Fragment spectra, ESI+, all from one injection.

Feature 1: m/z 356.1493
big peaks [50-100%]: 356.1495 [precursor]. small peaks [0-10%]: 162.0651 [C8H8N3O+]	238.0935	195.0899 [C13H11N2+]	338.1370 [C21H16N5+]	338.1749	310.1838	296.1667	95.1331	125.0425	62.0327	173.8804	123.0783	314.1375 [C19H16N5+]	306.7196	112.9525	60.0703.
Annotation: C21H18N5O+; most likely C21H17N5O as [M+H]+. No structure assigned. Estimated probability 0.70. tR 6.7 min.
Chance of each structure for C21H17N5O [M+H]+: 0.05 COc1ccnc(N2CCC(=CC#Cc3ccc(C#N)cn3)CC2)c1C#N; 0.04 COc1ccnc(N2CCC(=CC#Cc3cncc(C#N)c3)CC2)c1C#N; 0.03 O=C(NCCC#Cc1cnn(-c2ccccc2)c1)c1nc2ccccc2[nH]1; 0.88 something else

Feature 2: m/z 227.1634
big peaks [50-100%]: 209.1504	173.1314 [C13H17+]	133.1004 [C10H13+]. mid-size peaks [10-50%]: 191.1418 [C13H19O+]	163.1470 [C12H19+]	199.1101	149.1316 [C11H17+]	125.0954 [C8H13O+]	185.1320	185.0944	107.0846 [C8H11+]	171.1153	199.1471	131.0854 [C10H11+]. small peaks [0-10%]: 95.0845 [C7H11+]	111.0799 [C7H11O+]	183.1161	181.1003.
Annotation: C13H23O3+; most likely C13H22O3 as [M+H]+. No structure assigned. Estimated probability 0.98. tR 7.1 min.

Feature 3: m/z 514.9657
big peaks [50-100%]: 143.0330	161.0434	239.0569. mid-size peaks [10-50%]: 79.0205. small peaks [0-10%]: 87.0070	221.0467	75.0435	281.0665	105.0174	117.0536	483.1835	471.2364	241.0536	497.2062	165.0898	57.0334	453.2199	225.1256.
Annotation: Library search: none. Formula: undetermined. Small ions: 161.0434 C6H9O5+, 143.0330 C6H7O4+, 87.0070 C3H3O3+, 75.0435 C3H7O2+. tR 6.3 min.

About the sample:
Source given for the study: environmental samples
Acquired on: LTQ Orbitrap Elite
Sample: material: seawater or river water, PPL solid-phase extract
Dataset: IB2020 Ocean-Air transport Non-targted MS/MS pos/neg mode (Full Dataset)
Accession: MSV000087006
